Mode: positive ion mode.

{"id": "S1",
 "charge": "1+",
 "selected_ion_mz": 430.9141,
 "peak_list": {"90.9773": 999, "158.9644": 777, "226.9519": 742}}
Likely salt cluster ion: C6H6O12Na7+. Observed at 841 s.

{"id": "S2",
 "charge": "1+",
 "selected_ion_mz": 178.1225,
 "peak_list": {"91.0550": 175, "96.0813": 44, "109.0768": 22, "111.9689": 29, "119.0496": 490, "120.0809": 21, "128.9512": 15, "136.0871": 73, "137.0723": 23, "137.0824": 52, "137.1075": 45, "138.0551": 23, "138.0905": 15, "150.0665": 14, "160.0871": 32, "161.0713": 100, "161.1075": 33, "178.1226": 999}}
Composition C11H16NO+; not identified further. A better scan would help confirm this. Observed at 843 s.
Peaks: 91.0550: C7H7+ (C4H9NO lost); 96.0813: C6H10N+ (C5H6O lost); 119.0496: C8H7O+ (C3H9N lost); 120.0809: C8H10N+ (C3H6O lost); 178.1226: precursor

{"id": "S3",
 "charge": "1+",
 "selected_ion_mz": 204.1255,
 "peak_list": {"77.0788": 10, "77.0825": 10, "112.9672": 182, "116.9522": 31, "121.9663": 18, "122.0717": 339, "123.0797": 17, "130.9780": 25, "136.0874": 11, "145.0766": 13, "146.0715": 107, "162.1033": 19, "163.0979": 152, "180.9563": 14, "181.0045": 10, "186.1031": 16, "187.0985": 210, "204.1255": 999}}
Best ion formula, uncertain: C10H14N5+. Observed at 843 s.
Peaks: 122.0717: C6H8N3+ (C4H6N2 lost); 146.0715: C8H8N3+ (C2H6N2 lost); 162.1033: C9H12N3+ (CH2N2 lost); 163.0979: C8H11N4+ (C2H3N lost); 187.0985: C10H11N4+ (NH3 lost); 204.1255: precursor

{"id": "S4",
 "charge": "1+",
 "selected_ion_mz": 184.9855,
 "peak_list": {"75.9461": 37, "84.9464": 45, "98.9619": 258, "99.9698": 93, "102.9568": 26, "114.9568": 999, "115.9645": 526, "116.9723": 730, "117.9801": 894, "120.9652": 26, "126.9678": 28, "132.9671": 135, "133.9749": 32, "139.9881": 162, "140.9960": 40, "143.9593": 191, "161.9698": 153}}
Reads as inorganic or metal-containing ion. Observed at 843 s.

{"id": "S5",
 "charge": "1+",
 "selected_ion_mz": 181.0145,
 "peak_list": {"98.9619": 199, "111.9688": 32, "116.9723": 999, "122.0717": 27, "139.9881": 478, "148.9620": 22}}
Reads as inorganic or metal-containing ion. Observed at 843 s.

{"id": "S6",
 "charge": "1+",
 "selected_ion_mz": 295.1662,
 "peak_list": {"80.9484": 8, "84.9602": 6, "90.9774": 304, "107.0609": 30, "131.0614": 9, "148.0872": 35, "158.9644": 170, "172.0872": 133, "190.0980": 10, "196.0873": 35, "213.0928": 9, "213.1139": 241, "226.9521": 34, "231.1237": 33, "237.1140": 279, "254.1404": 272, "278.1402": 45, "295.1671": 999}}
Composition C16H19N6+; not identified further. Observed at 844 s.
Peaks: 107.0609: C6H7N2+; 148.0872: C8H10N3+; 172.0872: C10H10N3+; 196.0873: C12H10N3+ (C4H9N3 lost); 213.1139: C12H13N4+ (C4H6N2 lost); 237.1140: C14H13N4+ (C2H6N2 lost); 254.1404: C14H16N5+ (C2H3N lost); 295.1671: precursor

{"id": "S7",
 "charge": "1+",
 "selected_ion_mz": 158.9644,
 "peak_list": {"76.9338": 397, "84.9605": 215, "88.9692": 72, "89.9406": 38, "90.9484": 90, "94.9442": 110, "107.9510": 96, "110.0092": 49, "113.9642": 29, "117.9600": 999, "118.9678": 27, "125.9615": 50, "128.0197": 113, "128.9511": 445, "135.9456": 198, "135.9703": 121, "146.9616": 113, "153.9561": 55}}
Reads as inorganic or metal-containing ion. Observed at 844 s.

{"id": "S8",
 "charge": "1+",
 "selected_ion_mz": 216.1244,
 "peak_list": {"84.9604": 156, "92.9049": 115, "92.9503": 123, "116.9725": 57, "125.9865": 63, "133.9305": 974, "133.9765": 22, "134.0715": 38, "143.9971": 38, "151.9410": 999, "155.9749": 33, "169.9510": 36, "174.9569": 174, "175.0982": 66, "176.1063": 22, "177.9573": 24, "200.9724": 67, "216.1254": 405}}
Composition C11H14N5+; not identified further. A better scan would help confirm this. Much of the strong signal is not assigned to this ion. Observed at 844 s.

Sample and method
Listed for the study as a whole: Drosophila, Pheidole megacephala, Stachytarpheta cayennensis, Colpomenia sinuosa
MS platform: Q Exactive
Extract: methanol-water (7:3)
Latitude and longitude as deposited: 21.59 N, 157.96 W
Method: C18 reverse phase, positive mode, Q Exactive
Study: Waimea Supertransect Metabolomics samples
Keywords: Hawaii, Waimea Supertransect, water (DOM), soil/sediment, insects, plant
